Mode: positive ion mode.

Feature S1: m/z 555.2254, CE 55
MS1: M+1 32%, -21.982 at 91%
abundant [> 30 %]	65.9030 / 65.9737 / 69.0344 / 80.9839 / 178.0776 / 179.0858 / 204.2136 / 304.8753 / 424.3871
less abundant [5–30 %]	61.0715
Composition C34H32N2NaO4+; not identified further. Another ion of the same compound would help confirm this. Some main peaks are unassigned, so the spectrum may be mixed. Retention 939 s.

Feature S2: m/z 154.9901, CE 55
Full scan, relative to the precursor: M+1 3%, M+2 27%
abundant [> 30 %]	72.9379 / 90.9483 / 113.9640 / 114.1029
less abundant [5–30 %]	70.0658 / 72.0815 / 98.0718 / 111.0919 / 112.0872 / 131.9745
No confident formula. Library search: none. Retention 942 s.

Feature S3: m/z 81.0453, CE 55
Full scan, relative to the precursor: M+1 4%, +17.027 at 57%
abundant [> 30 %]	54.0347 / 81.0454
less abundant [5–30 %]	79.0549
Losses from the precursor: HCN to 54.0347. No confident formula. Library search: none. Retention 942 s.

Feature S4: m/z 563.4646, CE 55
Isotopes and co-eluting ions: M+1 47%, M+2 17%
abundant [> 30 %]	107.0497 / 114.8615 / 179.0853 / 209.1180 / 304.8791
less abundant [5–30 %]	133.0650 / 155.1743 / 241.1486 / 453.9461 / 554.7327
Fragments with one fitting formula: 133.0650 C9H9O+, 107.0497 C7H7O+. No confident formula. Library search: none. Retention 942 s.

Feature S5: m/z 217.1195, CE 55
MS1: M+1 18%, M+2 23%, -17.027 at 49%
abundant [> 30 %]	83.0612 [C4H7N2+] / 105.0453 [C6H5N2+] / 110.0718 [C5H8N3+] / 122.0717 [C6H8N3+ loss of C4H5N3] / 133.0764 [C8H9N2+ loss of C2H4N4] / 134.0717 [C7H8N3+ loss of C3H5N3] / 137.0825 [C6H9N4+ loss of C4H4N2] / 138.9949 / 148.0872 [C8H10N3+ loss of C2H3N3] / 175.0981 [C9H11N4+ loss of CH2N2]
Best ion formula, uncertain: C10H13N6+. Estimated probability 0.79. Retention 943 s.
Chance of each structure for C10H12N6 [M+H]+: 0.10 N#CCN(CC#N)CCN(CC#N)CC#N | 0.03 6,7,8,9-tetrahydrobenzo[g]pteridine-2,4-diamine, Nc1nc(N)c2nc3c(nc2n1)CCCC3 | 0.87 something else

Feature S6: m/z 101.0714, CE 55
abundant [> 30 %]	58.0296 [C2H4NO+ loss of C2H5N] / 59.0612 [C2H7N2+ loss of C2H2O] / 69.0343
less abundant [5–30 %]	56.0503 [C3H6N+ loss of CH3NO] / 58.0660 [C3H8N+ loss of HNCO] / 71.0499 / 82.0658 / 98.0605
Ion C4H9N2O+, likely [M+H]+ of C4H8N2O; structure open. Estimated probability 0.79. The spectrum may be mixed. Retention 943 s.

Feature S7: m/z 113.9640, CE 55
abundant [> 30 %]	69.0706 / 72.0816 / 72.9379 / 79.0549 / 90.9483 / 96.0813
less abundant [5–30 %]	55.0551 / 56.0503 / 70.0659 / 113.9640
No confident formula. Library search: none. The spectrum may be mixed. Retention 944 s.

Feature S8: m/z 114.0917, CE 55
abundant [> 30 %]	72.9379 / 114.0918 [C6H12NO+ precursor]
less abundant [5–30 %]	55.0551 [C4H7+ loss of C2H5NO] / 69.0707 [C5H9+ loss of CH3NO] / 72.0815 [C4H10N+ loss of C2H2O] / 79.0549 [C6H7+ loss of H2O + NH3] / 90.9482 / 96.0814 [C6H10N+ loss of H2O]
low abundance [≤ 5 %]	70.0659 [C4H8N+ loss of C2H4O] / 73.0768
Composition C6H12NO+; not identified further. Estimated probability 1.00. The spectrum may be mixed. Retention 945 s.

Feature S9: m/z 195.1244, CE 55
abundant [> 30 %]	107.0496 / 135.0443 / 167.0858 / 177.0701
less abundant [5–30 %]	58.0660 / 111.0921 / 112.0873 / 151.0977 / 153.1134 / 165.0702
Fragments with one fitting formula: 112.0873 C5H10N3+, 111.0921 C6H11N2+. No confident formula. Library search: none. The spectrum may be mixed. Retention 945 s.

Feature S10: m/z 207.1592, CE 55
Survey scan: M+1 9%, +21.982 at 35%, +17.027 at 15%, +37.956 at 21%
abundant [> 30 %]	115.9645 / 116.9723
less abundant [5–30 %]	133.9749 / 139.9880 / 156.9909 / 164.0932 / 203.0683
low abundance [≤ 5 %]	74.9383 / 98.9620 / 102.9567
Best ion formula, uncertain: C10H23O4+. This spectrum alone may not be enough to confirm it. Some main peaks are unassigned, so the spectrum may be mixed. Retention 947 s.

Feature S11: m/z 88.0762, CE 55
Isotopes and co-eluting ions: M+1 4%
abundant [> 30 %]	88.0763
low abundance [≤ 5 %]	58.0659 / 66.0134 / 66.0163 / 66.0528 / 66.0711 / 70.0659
Losses from the precursor: H2O to 70.0659, CH2O to 58.0659. No confident formula. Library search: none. Retention 947 s.

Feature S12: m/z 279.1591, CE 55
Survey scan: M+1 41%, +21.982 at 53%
abundant [> 30 %]	149.0235 [C8H5O3+]
less abundant [5–30 %]	57.0708 [C4H9+] / 67.0550 [C5H7+] / 81.0704 [C6H9+] / 121.0287 [C7H5O2+]
low abundance [≤ 5 %]	65.9706 / 76.0037 / 93.1138 / 97.0759 / 192.8567
Ion C16H23O4+, likely [M+H]+ of C16H22O4; structure open. Estimated probability 0.96. Retention 948 s.
Chance of each structure for C16H22O4 [M+H]+: 0.30 Dibutyl phthalate, CCCCOC(=O)c1ccccc1C(=O)OCCCC | 0.08 Diisobutyl phthalate, CC(C)COC(=O)c1ccccc1C(=O)OCC(C)C | 0.62 something else

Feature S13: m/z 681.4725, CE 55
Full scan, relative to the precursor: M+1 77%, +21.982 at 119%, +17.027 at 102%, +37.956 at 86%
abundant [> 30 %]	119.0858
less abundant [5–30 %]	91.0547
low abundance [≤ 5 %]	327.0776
Fragments with one fitting formula: 119.0858 C9H11+, 91.0547 C7H7+. No confident formula. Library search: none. Retention 948 s.

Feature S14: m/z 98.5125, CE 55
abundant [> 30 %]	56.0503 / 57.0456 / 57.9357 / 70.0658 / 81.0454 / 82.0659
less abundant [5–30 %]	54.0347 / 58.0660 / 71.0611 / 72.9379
No confident formula. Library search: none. The spectrum may be mixed. Retention 949 s.

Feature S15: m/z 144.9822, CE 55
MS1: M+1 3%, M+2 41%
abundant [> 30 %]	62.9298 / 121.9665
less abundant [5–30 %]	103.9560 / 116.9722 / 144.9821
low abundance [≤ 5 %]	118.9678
Reads as inorganic or metal-containing ion. Estimated probability 0.80. Retention 950 s.

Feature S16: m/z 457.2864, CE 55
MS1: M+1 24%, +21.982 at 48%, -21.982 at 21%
abundant [> 30 %]	289.0989 [C16H18O3P+] / 345.1617 [C20H26O3P+]
less abundant [5–30 %]	57.0707 [C4H9+] / 195.0573 / 213.0676 [C10H14O3P+] / 233.0363 [C12H10O3P+] / 290.1023 / 401.2242
low abundance [≤ 5 %]	346.1657
Ion C28H42O3P+, likely [M+H]+ of C28H41O3P; structure open. Estimated probability 0.75. Retention 951 s.
Chance of each structure for C28H41O3P [M+H]+: 0.06 CC(C)(C)c1ccc(OP2Oc3cc(C(C)(C)C)cc(C(C)(C)C)c3O2)c(C(C)(C)C)c1 (in silico) | 0.05 CC(C)(C)c1cc(C(C)(C)C)c2op(O)oc3c(C(C)(C)C)cc(C(C)(C)C)cc3c2c1 | 0.04 CCc1cc2c(c(C(C)(C)C)c1)OP(OC)Oc1c(cc(C(C)(C)C)cc1C(C)(C)C)C2 | 0.03 COP1Oc2c(cc(C)cc2C(C)(C)C)C(C)c2cc(C(C)(C)C)cc(C(C)(C)C)c2O1 | 0.82 something else

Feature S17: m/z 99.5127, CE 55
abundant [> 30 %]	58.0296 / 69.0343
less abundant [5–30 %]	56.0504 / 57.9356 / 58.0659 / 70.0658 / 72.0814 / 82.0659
No confident formula. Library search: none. The spectrum may be mixed. Retention 952 s.

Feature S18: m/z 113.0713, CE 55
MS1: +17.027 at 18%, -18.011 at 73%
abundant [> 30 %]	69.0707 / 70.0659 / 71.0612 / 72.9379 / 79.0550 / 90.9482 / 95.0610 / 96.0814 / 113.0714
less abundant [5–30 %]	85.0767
Best ion formula, uncertain: C5H9N2O+. Retention 953 s.

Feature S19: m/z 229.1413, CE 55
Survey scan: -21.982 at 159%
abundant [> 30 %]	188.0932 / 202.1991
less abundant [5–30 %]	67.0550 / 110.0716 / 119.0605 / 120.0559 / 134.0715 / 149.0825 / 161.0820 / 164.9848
Fragments with one fitting formula: 149.0825 C7H9N4+, 134.0715 C7H8N3+, 120.0559 C6H6N3+, 119.0605 C7H7N2+, 110.0716 C5H8N3+. No confident formula. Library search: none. Retention 955 s.

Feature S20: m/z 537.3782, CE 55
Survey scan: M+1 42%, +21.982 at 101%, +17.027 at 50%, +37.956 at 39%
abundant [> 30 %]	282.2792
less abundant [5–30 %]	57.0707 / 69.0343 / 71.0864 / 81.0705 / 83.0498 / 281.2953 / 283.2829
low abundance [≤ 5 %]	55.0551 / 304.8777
Fragments with one fitting formula: 83.0498 C5H7O+, 81.0705 C6H9+. No confident formula. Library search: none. Retention 956 s.

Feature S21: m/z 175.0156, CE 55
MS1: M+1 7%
abundant [> 30 %]	95.0497 [C6H7O+ loss of HPO3] / 175.0157 [C6H8O4P+ precursor]
less abundant [5–30 %]	53.0394 [C4H5+] / 77.0393 [C6H5+ loss of H3PO4] / 105.0452 / 118.0655 / 132.0810 / 134.0714
low abundance [≤ 5 %]	136.0746 / 159.1044
Tentatively Phenylphosphoric acid, O=P(O)(O)Oc1ccccc1 or a related isomer (C6H7O4P, [M+H]+). Estimated probability 0.58. Retention 956 s.
Chance of each structure for C6H7O4P [M+H]+: 0.26 Phenylphosphoric acid, O=P(O)(O)Oc1ccccc1 | 0.74 something else

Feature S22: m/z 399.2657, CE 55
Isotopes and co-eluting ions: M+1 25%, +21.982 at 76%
abundant [> 30 %]	111.0445 / 175.0157 [C6H8O4P+]
less abundant [5–30 %]	53.0394 [C4H5+] / 57.0706 [C4H9+] / 70.8841 / 71.0863 [C5H11+] / 95.0496 [C6H7O+] / 235.2156 / 304.8656
Best ion formula, uncertain: C22H40O4P+. Estimated probability 0.58. Retention 956 s.

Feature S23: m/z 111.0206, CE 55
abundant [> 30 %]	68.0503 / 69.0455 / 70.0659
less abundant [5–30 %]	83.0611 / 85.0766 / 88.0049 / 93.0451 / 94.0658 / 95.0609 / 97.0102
No confident formula. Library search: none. Retention 957 s.

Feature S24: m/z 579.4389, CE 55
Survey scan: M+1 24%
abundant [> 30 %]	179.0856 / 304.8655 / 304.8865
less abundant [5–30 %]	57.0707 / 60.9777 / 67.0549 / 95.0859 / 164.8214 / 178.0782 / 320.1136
Fragments with one fitting formula: 95.0859 C7H11+, 67.0549 C5H7+. No confident formula. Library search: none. Retention 960 s.

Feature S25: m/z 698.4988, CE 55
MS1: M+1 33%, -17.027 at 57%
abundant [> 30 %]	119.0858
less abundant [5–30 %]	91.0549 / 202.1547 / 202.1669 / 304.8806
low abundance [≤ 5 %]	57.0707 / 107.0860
Fragments with one fitting formula: 119.0858 C9H11+, 91.0549 C7H7+. No confident formula. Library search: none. Retention 960 s.

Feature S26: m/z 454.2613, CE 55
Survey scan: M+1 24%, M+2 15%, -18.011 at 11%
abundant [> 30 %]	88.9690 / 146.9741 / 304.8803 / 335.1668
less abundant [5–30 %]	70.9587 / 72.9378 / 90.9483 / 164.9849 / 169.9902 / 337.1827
No confident formula. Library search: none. Retention 961 s.

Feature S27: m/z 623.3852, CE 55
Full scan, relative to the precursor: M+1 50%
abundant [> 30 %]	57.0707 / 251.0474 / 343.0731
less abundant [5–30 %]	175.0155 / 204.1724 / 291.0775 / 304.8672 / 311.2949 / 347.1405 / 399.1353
No confident formula. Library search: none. Retention 961 s.

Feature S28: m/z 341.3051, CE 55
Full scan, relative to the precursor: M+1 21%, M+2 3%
abundant [> 30 %]	57.0343 [C3H5O+] / 57.0707 [C4H9+] / 71.0863 [C5H11+]
less abundant [5–30 %]	55.0551 [C4H7+] / 67.0550 [C5H7+] / 69.0707 [C5H9+] / 81.0705 [C6H9+] / 83.0861 [C6H11+] / 85.1018 [C6H13+] / 95.0861 [C7H11+]
Probably MG 18:0, C21H42O4, as [M+H-H2O]+. Estimated probability 0.81. Retention 961 s.

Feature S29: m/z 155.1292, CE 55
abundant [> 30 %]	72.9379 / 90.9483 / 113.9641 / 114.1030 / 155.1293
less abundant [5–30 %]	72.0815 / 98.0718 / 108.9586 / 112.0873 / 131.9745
Composition C7H15N4+; not identified further. This scan alone may not settle the call. Some main peaks are unassigned, so the spectrum may be mixed. The spectrum may be mixed. Retention 962 s.

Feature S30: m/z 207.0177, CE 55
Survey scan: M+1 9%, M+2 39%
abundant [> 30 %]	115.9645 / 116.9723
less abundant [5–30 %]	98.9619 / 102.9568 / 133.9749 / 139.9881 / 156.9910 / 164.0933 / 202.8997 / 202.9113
Reads as nickel adduct ion (NiC7H9N4+). Estimated probability 0.56. Retention 963 s.

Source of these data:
Species: Bacteroides thetaiotaomicron
MS platform: Thermo Q-Exactive HF
Strain: ATCC 29148
Material: microbial cells
Treatment: 13C-labelled inulin tracer
Method: Fmoc-derivatization-LC-HRMS
Time: 24 h
Sample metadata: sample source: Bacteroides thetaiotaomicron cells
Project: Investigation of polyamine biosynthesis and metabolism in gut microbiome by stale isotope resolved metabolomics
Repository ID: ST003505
